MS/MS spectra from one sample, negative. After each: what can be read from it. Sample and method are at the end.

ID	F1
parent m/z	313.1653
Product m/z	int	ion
313.1665	421	C16H25O6- (precursor)
91.0224	506
73.8800	224
59.0136	1000	C2H3O2-
ID: Tentative composition C16H25O6-. Confidence 0.54. The spectrum may be mixed. Eluted at 319 s. CE 30.

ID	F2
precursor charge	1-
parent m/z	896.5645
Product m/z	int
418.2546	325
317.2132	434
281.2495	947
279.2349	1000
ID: Tentative composition C48H83NO12P-. Eluted at 317 s. CE 30.

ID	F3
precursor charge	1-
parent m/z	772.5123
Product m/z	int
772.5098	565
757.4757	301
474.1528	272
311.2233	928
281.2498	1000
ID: The ion is C41H75NO10P-. Eluted at 316 s. CE 30.

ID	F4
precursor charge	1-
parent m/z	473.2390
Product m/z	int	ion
466.1445	230
172.8875	190
87.9674	192
59.0137	1000	C2H3O2-
ID: Tentative composition C23H37O10-. A better scan would help confirm this. Confidence 0.83. The spectrum may be mixed. Eluted at 318 s. CE 30.

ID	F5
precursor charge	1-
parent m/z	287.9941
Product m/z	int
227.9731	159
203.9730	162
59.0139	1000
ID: Losses from the precursor: C2H4O2 to 227.9731. Candidate ion formulas, none certain: C8H8N3O5P2- (96% of fragment height). If right, neutral C8H9N3O5P2, [M-H]-. Under C8H8N3O5P2-: main product ions: 227.9731 C6H4N3O3P2-, 203.9730 C4H4N3O3P2-, 59.0139 C2H3O2-. Eluted at 319 s. CE 30.

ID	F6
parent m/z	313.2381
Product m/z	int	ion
313.2393	575	C18H33O4- (precursor)
255.1947	185
115.0853	142
104.1238	145
91.8947	152
91.0221	208
87.0084	182	C3H3O3-
59.0137	1000	C2H3O2-
ID: Tentative composition C18H33O4-. A better scan would help confirm this. Confidence 0.88. The spectrum may be mixed. Eluted at 318 s. CE 30.

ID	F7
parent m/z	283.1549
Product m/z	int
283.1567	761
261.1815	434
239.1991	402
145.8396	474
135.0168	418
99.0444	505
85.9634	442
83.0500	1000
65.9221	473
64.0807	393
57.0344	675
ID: Tentative composition C15H23O5-. The spectrum may be mixed. Eluted at 318 s. CE 30.

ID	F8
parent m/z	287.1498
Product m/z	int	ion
227.9733	136
203.9725	86
197.0806	50
66.0690	47
59.0138	1000	C2H3O2-
ID: Tentative composition C14H23O6-. Confidence 0.57. The spectrum may be mixed. Eluted at 316 s. CE 30.

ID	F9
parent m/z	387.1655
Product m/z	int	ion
355.2071	196
154.9483	178
141.0170	418
121.9095	187
97.0658	212	C6H9O-
87.0087	252	C3H3O3-
59.0138	1000	C2H3O2-
ID: Tentative composition C18H27O9-. Confidence 0.57. The spectrum may be mixed. Eluted at 318 s. CE 30.

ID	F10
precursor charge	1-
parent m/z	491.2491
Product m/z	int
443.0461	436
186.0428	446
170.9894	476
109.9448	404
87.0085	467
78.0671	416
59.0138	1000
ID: The ion is C23H39O11-. Another ion of the same compound would help confirm this. Much of the strong signal is not assigned to this ion. The spectrum may be mixed. Eluted at 318 s. CE 30.

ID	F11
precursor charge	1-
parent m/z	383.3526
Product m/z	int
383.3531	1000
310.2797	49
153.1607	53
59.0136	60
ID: Tentative composition C24H47O3-. May be an in-source fragment. The spectrum may be mixed. Eluted at 317 s. CE 30.

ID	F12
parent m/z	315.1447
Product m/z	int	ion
315.1438	316	C15H23O7- (precursor)
255.2328	276
170.1936	156
129.9412	161
91.9677	149
87.0088	289	C3H3O3-
59.0137	1000	C2H3O2-
ID: The ion is C15H23O7-. A better scan would help confirm this. Confidence 0.93. Eluted at 317 s. CE 30.

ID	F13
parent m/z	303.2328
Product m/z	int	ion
303.2327	590	C20H31O2- (precursor)
185.0828	263
113.0612	266	C6H9O2-
87.0085	328
59.0138	1000	C2H3O2-
ID: Tentative composition C20H31O2-. A better scan would help confirm this. Confidence 0.88. The spectrum may be mixed. Eluted at 316 s. CE 30.

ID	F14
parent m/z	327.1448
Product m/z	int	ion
129.9869	428
59.0139	1000	C2H3O2-
ID: Tentative composition C16H23O7-. A better scan would help confirm this. Confidence 0.88. The spectrum may be mixed. Eluted at 318 s. CE 30.

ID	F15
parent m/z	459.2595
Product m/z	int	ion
97.0665	199	C6H9O-
90.0615	197
79.9789	172
65.0750	207
59.0139	1000	C2H3O2-
ID: Tentative composition C23H39O9-. A better scan would help confirm this. Confidence 0.88. The spectrum may be mixed. Eluted at 316 s. CE 30.

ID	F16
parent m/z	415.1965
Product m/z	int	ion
143.0705	259	C7H11O3-
100.9311	175
87.0087	320	C3H3O3-
59.0139	1000	C2H3O2-
ID: Tentative composition C20H31O9-. Confidence 0.71. The spectrum may be mixed. Eluted at 318 s. CE 30.

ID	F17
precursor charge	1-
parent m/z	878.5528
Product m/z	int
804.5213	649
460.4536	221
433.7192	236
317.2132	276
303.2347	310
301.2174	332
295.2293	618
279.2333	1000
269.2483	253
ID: Ion C48H81NO11P-, likely [M+CH3COO]- of C46H78NO9P; structure open. Eluted at 318 s. CE 30.

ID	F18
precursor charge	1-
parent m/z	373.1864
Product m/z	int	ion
373.1828	298	C18H29O8- (precursor)
294.1783	155
143.0701	177
116.1164	195
87.0089	552	C3H3O3-
59.0138	1000	C2H3O2-
ID: Tentative composition C18H29O8-. Confidence 0.85. Eluted at 317 s. CE 30.

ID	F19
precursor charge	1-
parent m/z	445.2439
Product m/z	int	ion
445.2377	268
376.7618	214
198.8419	204
70.0542	212
59.0138	1000	C2H3O2-
ID: Tentative composition C22H37O9-. A better scan would help confirm this. Confidence 0.74. The spectrum may be mixed. Eluted at 316 s. CE 30.

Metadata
Sample origin: Caenorhabditis elegans
MS platform: Thermo Orbitrap ID-X Tribrid
This injection: method: negative mode lipidomics, C18; medium: NGM plates with OP50, 51 mM NaCl; time: day 1 adult; material: whole worms (day 1 adults); genotype: wild type; chromatography: Reversed phase; Thermo Accucore Vanquish C18+ UHPLC (100 x 2.1mm, 1.5um)
Title: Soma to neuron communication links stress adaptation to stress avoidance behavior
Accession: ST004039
